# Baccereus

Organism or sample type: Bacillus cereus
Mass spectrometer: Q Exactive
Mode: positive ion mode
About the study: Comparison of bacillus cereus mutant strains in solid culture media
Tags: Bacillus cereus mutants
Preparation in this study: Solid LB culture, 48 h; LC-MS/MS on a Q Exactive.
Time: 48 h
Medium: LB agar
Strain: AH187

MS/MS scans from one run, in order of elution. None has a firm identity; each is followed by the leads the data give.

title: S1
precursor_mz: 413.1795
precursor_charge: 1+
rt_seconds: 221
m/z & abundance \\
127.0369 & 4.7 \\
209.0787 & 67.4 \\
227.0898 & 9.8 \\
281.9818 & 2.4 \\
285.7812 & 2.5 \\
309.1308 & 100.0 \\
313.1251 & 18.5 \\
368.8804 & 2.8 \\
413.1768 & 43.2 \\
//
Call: Likely formula C18H30O9 ([M+Na]+, ion C18H30NaO9+). This scan alone may not settle the call.
Peaks:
413.1768: C18H30NaO9+ precursor
313.1251: C13H22NaO7+
309.1308: C14H22NaO6+
227.0898: C9H16NaO5+
209.0787: C9H14NaO4+
127.0369: C4H8NaO3+

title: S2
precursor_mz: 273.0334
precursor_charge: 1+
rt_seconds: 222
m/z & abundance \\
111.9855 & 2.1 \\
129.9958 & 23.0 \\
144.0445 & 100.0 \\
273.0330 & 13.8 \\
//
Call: Likely Indolokine A5, O=C(O)c1csc(C(=O)c2c[nH]c3ccccc23)n1 (C13H8N2O3S, [M+H]+). Likely class: Indoles and derivatives.
Structure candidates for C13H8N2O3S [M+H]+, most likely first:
0.73 Indolokine A5, O=C(O)c1csc(C(=O)c2c[nH]c3ccccc23)n1
0.03 1H-indole-3-carbonyl 1,3-thiazole-4-carboxylate, O=C(OC(=O)c1c[nH]c2ccccc12)c1cscn1
0.24 something else
Peaks:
273.0330: C13H9N2O3S+ precursor
144.0445: C9H6NO+
129.9958: C4H4NO2S+

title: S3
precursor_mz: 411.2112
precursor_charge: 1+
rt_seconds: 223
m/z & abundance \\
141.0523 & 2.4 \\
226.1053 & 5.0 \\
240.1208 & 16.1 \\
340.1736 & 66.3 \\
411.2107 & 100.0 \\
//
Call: Likely formula C18H32N2O7 ([M+Na]+, ion C18H32N2NaO7+).
Peaks:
411.2107: C18H32N2NaO7+ precursor
340.1736: C15H27NNaO6+ loss of C3H5NO
240.1208: C10H19NNaO4+
226.1053: C9H17NNaO4+

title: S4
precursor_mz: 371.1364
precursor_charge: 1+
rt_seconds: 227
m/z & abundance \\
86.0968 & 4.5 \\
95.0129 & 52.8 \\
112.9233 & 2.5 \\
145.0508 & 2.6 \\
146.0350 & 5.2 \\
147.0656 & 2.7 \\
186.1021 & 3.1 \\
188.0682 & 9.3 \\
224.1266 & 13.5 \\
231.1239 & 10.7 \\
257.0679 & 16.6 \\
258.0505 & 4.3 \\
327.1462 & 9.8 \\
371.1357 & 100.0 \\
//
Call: Ion formula probably C18H19N4O5+.
Peaks:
371.1357: C18H19N4O5+ precursor
327.1462: C17H19N4O3+ loss of CO2
258.0505: C12H8N3O4+
257.0679: C12H9N4O3+
231.1239: C12H15N4O+
186.1021: C11H12N3+
147.0656: C6H11O4+
146.0350: C7H4N3O+
145.0508: C7H5N4+
95.0129: C5H3O2+
86.0968: C5H12N+

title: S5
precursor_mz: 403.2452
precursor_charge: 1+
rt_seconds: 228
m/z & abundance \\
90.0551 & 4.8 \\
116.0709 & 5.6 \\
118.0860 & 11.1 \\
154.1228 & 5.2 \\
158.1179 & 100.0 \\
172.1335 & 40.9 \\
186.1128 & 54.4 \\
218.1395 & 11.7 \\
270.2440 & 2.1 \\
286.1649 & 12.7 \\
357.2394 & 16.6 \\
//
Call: Likely formula C19H34N2O7 ([M+H]+, ion C19H35N2O7+).
Peaks:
357.2394: C18H33N2O5+ loss of CH2O2
286.1649: C14H24NO5+
218.1395: C10H20NO4+
186.1128: C9H16NO3+
172.1335: C9H18NO2+
158.1179: C8H16NO2+
154.1228: C9H16NO+
118.0860: C5H12NO2+
116.0709: C5H10NO2+
90.0551: C3H8NO2+

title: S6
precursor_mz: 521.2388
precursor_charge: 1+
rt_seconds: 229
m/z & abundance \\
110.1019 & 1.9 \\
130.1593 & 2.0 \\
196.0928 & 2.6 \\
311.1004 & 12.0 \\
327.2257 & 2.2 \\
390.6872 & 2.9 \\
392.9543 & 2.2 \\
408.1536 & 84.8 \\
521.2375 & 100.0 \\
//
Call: Ion formula probably C26H34N4NaO6+. This scan alone may not settle the call.

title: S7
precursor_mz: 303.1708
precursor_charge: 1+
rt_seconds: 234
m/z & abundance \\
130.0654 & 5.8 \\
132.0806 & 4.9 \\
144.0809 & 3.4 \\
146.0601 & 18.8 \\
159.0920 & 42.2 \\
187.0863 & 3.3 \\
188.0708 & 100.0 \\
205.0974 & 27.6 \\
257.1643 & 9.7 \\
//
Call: Likely formula C17H22N2O3 ([M+H]+, ion C17H23N2O3+). Likely class: Carboxylic acids and derivatives.
Structure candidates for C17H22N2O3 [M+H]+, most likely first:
0.09 2-(hexanoylamino)-3-(1H-indol-3-yl)propanoic acid, CCCCCC(=O)NC(Cc1c[nH]c2ccccc12)C(=O)O (in silico)
0.08 3-(1H-indol-3-yl)-2-(3-methylpentanoylamino)propanoic acid, CCC(C)CC(=O)NC(Cc1c[nH]c2ccccc12)C(=O)O
0.07 CC(C)C(C)C(=O)NC(Cc1c[nH]c2ccccc12)C(=O)O
0.76 something else
Peaks:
257.1643: C16H21N2O+ loss of CH2O2
205.0974: C11H13N2O2+ loss of C6H10O
188.0708: C11H10NO2+
159.0920: C10H11N2+
146.0601: C9H8NO+
132.0806: C9H10N+
130.0654: C9H8N+

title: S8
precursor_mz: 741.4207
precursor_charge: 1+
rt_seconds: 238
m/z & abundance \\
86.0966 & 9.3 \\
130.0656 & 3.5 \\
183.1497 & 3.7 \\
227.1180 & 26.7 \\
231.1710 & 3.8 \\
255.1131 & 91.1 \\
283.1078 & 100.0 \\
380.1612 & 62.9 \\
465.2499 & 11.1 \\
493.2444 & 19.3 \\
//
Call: Ion formula probably C38H57N6O9+. Another ion of the same compound would help confirm this.
Peaks:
380.1612: C21H22N3O4+
283.1078: C16H15N2O3+
255.1131: C15H15N2O2+
227.1180: C14H15N2O+
86.0966: C5H12N+

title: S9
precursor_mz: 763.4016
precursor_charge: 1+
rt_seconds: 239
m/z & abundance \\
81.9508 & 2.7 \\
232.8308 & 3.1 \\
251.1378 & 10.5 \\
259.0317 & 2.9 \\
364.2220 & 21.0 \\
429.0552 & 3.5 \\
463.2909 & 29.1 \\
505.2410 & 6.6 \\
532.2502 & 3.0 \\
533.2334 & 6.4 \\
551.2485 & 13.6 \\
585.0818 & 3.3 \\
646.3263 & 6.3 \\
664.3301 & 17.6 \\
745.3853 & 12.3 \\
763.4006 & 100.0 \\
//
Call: Likely formula C38H56N6O9 ([M+Na]+, ion C38H56N6NaO9+).
Peaks:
763.4006: C38H56N6NaO9+ precursor
664.3301: C33H47N5NaO8+ loss of C5H9NO
646.3263: C35H44N5O7+

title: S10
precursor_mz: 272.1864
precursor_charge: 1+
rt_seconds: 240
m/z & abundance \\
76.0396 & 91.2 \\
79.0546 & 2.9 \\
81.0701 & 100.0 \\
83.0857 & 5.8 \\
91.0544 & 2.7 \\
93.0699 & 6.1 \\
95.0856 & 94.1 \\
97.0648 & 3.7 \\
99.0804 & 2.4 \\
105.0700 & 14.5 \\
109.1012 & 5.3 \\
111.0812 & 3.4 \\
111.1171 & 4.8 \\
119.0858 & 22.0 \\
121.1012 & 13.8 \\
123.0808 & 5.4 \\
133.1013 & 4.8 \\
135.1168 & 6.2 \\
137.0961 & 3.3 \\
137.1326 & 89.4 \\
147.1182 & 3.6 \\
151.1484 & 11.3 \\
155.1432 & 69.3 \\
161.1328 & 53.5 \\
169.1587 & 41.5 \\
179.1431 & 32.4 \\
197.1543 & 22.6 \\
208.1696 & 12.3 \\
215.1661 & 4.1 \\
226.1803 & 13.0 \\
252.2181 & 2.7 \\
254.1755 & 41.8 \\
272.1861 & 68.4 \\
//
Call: A weak lead: FA 12:1;O amide of glycine, C14H25NO4, [M+H]+.
Peaks:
272.1861: C14H26NO4+ precursor
254.1755: C14H24NO3+ loss of H2O
226.1803: C13H24NO2+ loss of CH2O2
208.1696: C13H22NO+ loss of CH2O2 + H2O
197.1543: C12H21O2+ loss of C2H5NO2
179.1431: C12H19O+ loss of C2H7NO3
169.1587: C11H21O+
161.1328: C12H17+
155.1432: C10H19O+
151.1484: C11H19+
137.1326: C10H17+
135.1168: C10H15+
133.1013: C10H13+
123.0808: C8H11O+
121.1012: C9H13+
119.0858: C9H11+
111.1171: C8H15+
109.1012: C8H13+
105.0700: C8H9+
95.0856: C7H11+
93.0699: C7H9+
83.0857: C6H11+
81.0701: C6H9+
76.0396: C2H6NO2+

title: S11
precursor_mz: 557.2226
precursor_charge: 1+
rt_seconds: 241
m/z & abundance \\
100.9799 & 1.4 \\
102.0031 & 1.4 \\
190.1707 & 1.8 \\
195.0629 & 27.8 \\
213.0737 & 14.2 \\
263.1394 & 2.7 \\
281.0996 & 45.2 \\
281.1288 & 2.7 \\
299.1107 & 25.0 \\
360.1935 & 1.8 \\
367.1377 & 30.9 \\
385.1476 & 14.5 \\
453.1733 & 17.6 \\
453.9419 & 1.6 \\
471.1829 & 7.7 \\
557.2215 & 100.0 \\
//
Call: Likely CC(O)CC(=O)OC(C)CC(=O)OC(C)CC(=O)OC(C)CC(=O)OC(C)CC(=O)OC(C)CC(=O)O (C24H38O13, [M+Na]+). Likely class: Carboxylic acids and derivatives.
Structure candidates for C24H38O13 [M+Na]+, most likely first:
0.79 CC(O)CC(=O)OC(C)CC(=O)OC(C)CC(=O)OC(C)CC(=O)OC(C)CC(=O)OC(C)CC(=O)O
0.21 something else
Peaks:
557.2215: C24H38NaO13+ precursor
471.1829: C20H32NaO11+ loss of C4H6O2
299.1107: C12H20NaO7+
281.0996: C12H18NaO6+
213.0737: C8H14NaO5+
195.0629: C8H12NaO4+

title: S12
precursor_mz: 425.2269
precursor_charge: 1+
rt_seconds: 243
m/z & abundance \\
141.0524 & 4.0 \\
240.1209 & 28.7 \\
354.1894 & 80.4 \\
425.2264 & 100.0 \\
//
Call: Likely formula C19H34N2O7 ([M+Na]+, ion C19H34N2NaO7+). Likely class: Peptidomimetics.
Structure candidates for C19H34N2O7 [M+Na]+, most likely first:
0.35 CC(C)CC(OC(=O)C(NC(=O)C(O)C(C)C)C(C)C)C(=O)NC(C)C(=O)O
0.65 something else
Peaks:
425.2264: C19H34N2NaO7+ precursor
354.1894: C16H29NNaO6+ loss of C3H5NO
240.1209: C10H19NNaO4+
141.0524: C5H10NaO3+

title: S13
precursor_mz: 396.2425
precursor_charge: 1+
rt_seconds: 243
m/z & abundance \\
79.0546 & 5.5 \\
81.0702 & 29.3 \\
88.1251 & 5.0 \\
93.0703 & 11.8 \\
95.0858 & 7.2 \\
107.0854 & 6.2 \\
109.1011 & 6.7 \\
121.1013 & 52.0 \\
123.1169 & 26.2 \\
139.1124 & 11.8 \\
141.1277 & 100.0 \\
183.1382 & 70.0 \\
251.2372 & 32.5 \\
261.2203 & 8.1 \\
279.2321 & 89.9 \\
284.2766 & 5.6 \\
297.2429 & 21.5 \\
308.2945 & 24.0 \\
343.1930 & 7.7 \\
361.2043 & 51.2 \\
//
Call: Ion formula probably C18H38NO6S+. This scan alone may not settle the call.
Structure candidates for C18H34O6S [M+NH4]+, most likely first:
0.05 9-(3-heptyloxiran-2-yl)-9-sulfononanoic acid, CCCCCCCC1OC1C(CCCCCCCC(=O)O)S(=O)(=O)O
0.03 8-(3-octyloxiran-2-yl)-8-sulfooctanoic acid, CCCCCCCCC1OC1C(CCCCCCC(=O)O)S(=O)(=O)O
0.03 8-(4-heptyl-2-sulfooxetan-2-yl)octanoic acid, CCCCCCCC1CC(CCCCCCCC(=O)O)(S(=O)(=O)O)O1
0.89 something else
Peaks:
361.2043: C18H33O5S+ loss of H2O + NH3
343.1930: C18H31O4S+ loss of 2 H2O + NH3
297.2429: C18H33O3+ loss of H5NO3S
251.2372: C17H31O+
183.1382: C11H19O2+
141.1277: C9H17O+
139.1124: C9H15O+
123.1169: C9H15+
121.1013: C9H13+
109.1011: C8H13+
107.0854: C8H11+
95.0858: C7H11+
93.0703: C7H9+
81.0702: C6H9+
79.0546: C6H7+

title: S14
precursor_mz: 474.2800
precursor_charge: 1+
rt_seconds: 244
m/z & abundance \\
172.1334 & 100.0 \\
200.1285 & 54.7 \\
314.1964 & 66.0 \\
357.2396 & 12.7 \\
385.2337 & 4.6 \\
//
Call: Ion formula probably C22H40N3O8+.
Peaks:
385.2337: C19H33N2O6+ loss of C3H7NO2
357.2396: C18H33N2O5+
314.1964: C16H28NO5+
200.1285: C10H18NO3+
172.1334: C9H18NO2+

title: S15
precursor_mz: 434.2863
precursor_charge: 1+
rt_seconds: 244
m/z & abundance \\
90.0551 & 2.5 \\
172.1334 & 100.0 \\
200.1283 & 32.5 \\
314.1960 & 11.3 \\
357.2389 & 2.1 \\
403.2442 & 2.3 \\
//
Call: Likely formula C20H36N2O7 ([M+NH4]+, ion C20H40N3O7+).
Peaks:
314.1960: C16H28NO5+
200.1283: C10H18NO3+
172.1334: C9H18NO2+

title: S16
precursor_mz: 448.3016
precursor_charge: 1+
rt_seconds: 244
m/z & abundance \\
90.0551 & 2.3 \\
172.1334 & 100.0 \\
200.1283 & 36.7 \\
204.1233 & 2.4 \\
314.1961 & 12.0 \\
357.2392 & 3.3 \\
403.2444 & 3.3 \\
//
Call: Likely formula C21H38N2O7 ([M+NH4]+, ion C21H42N3O7+).
Peaks:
314.1961: C16H28NO5+
200.1283: C10H18NO3+
172.1334: C9H18NO2+
